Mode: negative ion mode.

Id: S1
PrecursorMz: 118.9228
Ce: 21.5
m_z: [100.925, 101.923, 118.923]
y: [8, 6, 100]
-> Reads as inorganic or metal-containing ion. A better scan would help confirm this. The spectrum may be mixed. Retention time: 27.2 min.

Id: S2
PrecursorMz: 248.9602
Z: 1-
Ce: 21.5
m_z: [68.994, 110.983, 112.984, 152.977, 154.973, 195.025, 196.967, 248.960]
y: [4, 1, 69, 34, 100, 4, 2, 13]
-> Reads as inorganic or metal-containing ion. Retention time: 27.2 min.

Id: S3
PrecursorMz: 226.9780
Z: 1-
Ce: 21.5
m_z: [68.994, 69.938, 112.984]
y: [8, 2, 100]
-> Reads as inorganic or metal-containing ion. A better scan would help confirm this. Retention time: 27.2 min.

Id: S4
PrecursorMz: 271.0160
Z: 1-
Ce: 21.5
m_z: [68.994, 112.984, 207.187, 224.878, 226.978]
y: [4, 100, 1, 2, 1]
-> Reads as inorganic or metal-containing ion. Retention time: 27.2 min.

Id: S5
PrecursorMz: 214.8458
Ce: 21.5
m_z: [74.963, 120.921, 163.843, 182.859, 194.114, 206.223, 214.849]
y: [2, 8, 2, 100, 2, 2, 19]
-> Reads as inorganic or metal-containing ion. The spectrum may be mixed. Retention time: 27.2 min.

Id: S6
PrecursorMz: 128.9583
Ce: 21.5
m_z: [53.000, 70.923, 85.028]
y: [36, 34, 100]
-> Reads as inorganic or metal-containing ion. A better scan would help confirm this. The spectrum may be mixed. Retention time: 27.2 min.

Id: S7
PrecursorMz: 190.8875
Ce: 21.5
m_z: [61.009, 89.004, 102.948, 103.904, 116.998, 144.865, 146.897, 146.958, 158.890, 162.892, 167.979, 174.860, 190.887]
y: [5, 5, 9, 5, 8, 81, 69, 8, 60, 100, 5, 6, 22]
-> Reads as inorganic or metal-containing ion. The spectrum may be mixed. Retention time: 27.2 min.

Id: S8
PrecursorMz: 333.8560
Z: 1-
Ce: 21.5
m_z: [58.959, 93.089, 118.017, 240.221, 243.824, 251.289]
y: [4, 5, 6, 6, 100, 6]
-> Reads as inorganic or metal-containing ion. A better scan would help confirm this. Retention time: 27.2 min.

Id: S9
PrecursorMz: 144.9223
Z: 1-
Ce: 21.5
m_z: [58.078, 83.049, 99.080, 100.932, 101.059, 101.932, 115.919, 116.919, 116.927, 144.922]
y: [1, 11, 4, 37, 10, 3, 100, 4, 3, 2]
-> Reads as inorganic or metal-containing ion. Retention time: 27.2 min.

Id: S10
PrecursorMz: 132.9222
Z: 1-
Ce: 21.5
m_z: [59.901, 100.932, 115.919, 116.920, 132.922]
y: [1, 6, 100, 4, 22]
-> Reads as inorganic or metal-containing ion. A better scan would help confirm this. Retention time: 27.2 min.

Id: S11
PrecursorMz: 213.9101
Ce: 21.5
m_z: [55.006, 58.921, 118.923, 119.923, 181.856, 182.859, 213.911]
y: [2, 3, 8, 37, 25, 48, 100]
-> Reads as inorganic or metal-containing ion. Retention time: 27.2 min.

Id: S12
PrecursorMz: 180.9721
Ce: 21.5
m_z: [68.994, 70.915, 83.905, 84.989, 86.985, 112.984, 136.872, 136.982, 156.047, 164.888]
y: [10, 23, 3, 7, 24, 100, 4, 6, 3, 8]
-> Reads as inorganic or metal-containing ion. The spectrum may be mixed. Retention time: 27.2 min.

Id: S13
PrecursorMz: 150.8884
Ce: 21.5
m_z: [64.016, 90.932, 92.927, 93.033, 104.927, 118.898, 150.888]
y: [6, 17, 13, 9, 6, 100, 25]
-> Reads as inorganic or metal-containing ion. Retention time: 27.2 min.

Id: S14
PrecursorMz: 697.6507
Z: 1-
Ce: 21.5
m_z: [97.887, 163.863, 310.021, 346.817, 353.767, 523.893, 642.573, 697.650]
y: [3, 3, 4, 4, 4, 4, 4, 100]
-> Reads as inorganic or metal-containing ion. Retention time: 27.2 min.

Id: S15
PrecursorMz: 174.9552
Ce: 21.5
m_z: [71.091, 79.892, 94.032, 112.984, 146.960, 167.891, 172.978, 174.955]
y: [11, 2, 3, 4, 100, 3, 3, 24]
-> Reads as inorganic or metal-containing ion. A better scan would help confirm this. Retention time: 27.3 min.

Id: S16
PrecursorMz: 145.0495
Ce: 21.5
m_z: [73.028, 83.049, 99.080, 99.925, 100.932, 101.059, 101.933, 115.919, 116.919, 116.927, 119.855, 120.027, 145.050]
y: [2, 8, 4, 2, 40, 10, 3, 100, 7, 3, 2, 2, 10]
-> Reads as inorganic or metal-containing ion. The spectrum may be mixed. Retention time: 27.3 min.

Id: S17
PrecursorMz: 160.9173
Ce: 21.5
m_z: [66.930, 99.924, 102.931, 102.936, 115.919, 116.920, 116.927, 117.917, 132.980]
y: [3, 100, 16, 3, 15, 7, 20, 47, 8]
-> Reads as inorganic or metal-containing ion. The spectrum may be mixed. Retention time: 27.3 min.

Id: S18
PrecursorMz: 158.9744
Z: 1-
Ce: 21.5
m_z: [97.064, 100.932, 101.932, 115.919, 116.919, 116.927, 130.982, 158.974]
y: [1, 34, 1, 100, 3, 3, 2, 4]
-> Reads as inorganic or metal-containing ion. Retention time: 27.3 min.

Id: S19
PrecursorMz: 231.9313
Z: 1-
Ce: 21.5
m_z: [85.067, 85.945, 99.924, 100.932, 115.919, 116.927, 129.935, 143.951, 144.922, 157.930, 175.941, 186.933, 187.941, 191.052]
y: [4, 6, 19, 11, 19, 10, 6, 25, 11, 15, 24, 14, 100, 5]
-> Reads as inorganic or metal-containing ion. Retention time: 27.3 min.

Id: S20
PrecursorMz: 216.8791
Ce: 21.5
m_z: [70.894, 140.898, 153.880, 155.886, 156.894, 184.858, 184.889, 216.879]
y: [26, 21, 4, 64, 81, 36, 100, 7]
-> Reads as inorganic or metal-containing ion. Retention time: 27.3 min.

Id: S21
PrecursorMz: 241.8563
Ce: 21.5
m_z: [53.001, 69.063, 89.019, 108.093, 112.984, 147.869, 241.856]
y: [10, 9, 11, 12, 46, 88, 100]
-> Reads as inorganic or metal-containing ion. A better scan would help confirm this. Retention time: 27.3 min.

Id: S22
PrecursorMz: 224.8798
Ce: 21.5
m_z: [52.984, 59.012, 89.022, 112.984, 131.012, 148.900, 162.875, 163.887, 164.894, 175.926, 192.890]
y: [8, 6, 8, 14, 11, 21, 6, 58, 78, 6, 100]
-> Reads as inorganic or metal-containing ion. Retention time: 27.3 min.

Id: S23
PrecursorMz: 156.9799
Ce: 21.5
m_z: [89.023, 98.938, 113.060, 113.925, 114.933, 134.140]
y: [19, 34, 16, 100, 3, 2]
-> Reads as inorganic or metal-containing ion. The spectrum may be mixed. Retention time: 27.3 min.

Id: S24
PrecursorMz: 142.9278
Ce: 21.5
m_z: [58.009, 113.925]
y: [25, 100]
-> Reads as inorganic or metal-containing ion. A better scan would help confirm this. The spectrum may be mixed. Retention time: 27.3 min.

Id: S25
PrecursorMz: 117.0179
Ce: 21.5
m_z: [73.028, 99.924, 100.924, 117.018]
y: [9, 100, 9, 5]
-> Reads as inorganic or metal-containing ion. The spectrum may be mixed. Retention time: 27.3 min.

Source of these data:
Organism: Solanum lycopersicum
MS platform: Thermo Q Exactive Plus Orbitrap
Preparation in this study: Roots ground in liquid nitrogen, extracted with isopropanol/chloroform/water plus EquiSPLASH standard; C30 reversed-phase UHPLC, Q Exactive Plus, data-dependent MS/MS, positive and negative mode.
This injection: extract: isopropanol/chloroform/methanol lipid extraction; material: roots; strain: Moneymaker; treatment: hypoxia (48 h waterlogging); method: C30 reversed phase, negative mode
Study: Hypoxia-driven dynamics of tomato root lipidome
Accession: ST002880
